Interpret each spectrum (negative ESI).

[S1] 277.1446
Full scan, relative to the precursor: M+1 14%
(121.028 100) C7H5O2-|(122.031 3)|(277.146 10)
ID: Tentative composition C16H21O4-. Estimated probability 0.64. Retention 12.3 min. Collision energy 30.

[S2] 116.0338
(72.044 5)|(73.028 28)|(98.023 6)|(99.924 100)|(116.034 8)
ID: Composition C4H6NO3-; not identified further. A better scan would help confirm this. The spectrum may be mixed. Retention 12.3 min. Collision energy 30.

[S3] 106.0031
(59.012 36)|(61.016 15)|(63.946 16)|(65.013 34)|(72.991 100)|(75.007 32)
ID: Not annotated. Retention 12.3 min. Collision energy 30.

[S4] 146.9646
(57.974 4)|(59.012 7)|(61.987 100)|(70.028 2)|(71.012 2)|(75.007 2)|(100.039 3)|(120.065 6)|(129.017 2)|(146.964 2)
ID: No confident match or formula. Retention 12.3 min. Collision energy 30.

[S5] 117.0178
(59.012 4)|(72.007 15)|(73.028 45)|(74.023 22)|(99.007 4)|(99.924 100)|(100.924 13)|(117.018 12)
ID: [M-H]- of C4H6O4; best candidate, uncertain: Succinic acid, O=C(O)CCC(=O)O. The spectrum may be mixed. Retention 12.3 min. Collision energy 30.

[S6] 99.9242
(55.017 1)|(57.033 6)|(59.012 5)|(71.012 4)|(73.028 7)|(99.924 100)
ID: No annotation. Retention 12.3 min. Collision energy 30.

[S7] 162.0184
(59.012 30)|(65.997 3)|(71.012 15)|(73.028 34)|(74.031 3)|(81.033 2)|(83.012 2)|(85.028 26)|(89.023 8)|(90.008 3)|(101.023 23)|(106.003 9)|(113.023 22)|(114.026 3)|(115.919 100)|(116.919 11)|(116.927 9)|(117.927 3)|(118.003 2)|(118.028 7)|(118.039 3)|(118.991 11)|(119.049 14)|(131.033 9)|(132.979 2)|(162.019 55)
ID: No confident match or formula. The spectrum may be mixed. Retention 12.3 min. Collision energy 30.

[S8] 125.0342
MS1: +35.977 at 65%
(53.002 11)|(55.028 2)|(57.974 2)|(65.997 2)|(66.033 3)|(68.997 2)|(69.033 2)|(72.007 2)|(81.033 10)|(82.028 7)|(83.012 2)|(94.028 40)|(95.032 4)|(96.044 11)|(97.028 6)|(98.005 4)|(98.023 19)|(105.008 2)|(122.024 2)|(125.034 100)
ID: Likely formula C5H6N2O2 ([M-H]-, ion C5H5N2O2-). Retention 12.3 min. Collision energy 30.

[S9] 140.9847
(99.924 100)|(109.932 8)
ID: Reads as inorganic or metal-containing ion. Estimated probability 0.80. The spectrum may be mixed. Retention 12.3 min. Collision energy 30.

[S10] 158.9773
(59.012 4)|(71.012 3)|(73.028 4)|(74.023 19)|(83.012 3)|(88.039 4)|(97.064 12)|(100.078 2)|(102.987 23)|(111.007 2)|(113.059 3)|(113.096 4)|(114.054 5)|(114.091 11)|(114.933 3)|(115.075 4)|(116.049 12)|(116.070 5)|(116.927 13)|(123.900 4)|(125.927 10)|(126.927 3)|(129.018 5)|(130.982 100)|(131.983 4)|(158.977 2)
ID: Precursor loses CO to 130.982. The spectrum may be mixed. Retention 12.3 min. Collision energy 30.

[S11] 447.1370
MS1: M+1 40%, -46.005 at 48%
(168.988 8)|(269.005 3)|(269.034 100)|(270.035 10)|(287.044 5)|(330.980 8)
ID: Candidate ion formulas, none certain: C16H23N4O11- 0.16. Retention 12.3 min. Collision energy 30.

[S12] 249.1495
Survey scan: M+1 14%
(112.984 1)|(132.994 1)|(165.039 5)|(191.073 2)|(205.160 12) C14H21O- loss of CO2|(249.150 100) C15H21O3- precursor
ID: Likely formula C15H22O3 ([M-H]-, ion C15H21O3-). A better scan would help confirm this. Estimated probability 0.93. Retention 12.3 min. Collision energy 30.

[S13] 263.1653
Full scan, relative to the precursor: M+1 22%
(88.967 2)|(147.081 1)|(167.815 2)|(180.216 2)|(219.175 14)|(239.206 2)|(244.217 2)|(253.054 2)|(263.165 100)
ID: Precursor loses CO2 to 219.175. Candidate ion formulas, none certain: C16H23O3- 0.45. Retention 12.3 min. Collision energy 30.

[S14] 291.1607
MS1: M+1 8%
(53.080 7)|(70.947 9)|(121.028 66) C7H5O2-|(126.875 9)|(134.036 18)|(139.112 21) C9H15O-|(141.127 100) C9H17O-|(163.809 9)|(171.066 9) C8H11O4-|(247.170 19) C16H23O2- loss of CO2|(291.161 87)
ID: Tentatively 2-nonoxycarbonylbenzoic acid, CCCCCCCCCOC(=O)c1ccccc1C(=O)O or a related isomer (C17H24O4, [M-H]-). Class: Benzene and substituted derivatives. Estimated probability 0.52. Retention 12.3 min. Collision energy 30.
Chance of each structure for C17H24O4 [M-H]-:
  2-nonoxycarbonylbenzoic acid, CCCCCCCCCOC(=O)c1ccccc1C(=O)O (0.27)
  monoisononyl phthalate, CC(C)CCCCCCOC(=O)c1ccccc1C(=O)O (0.20)
  something else (0.53)

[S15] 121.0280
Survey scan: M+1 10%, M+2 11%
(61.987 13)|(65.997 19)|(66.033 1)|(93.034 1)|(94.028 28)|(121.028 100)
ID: Tentative composition C7H5O2-. Retention 12.3 min. Collision energy 30.

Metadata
Source: Mus musculus
Acquired on: Thermo Q Exactive Orbitrap
Preparation in this study: 20 mg kidney homogenized in cold methanol with 2-chlorophenylalanine, filtered; HSS T3 reversed-phase UPLC, Q Exactive Orbitrap, positive and negative modes.
Strain: C57BL/6
Treatment: unilateral ischemia-reperfusion (UIR)
Material: kidney
Time: day 21 after surgery
Method: negative mode
Study: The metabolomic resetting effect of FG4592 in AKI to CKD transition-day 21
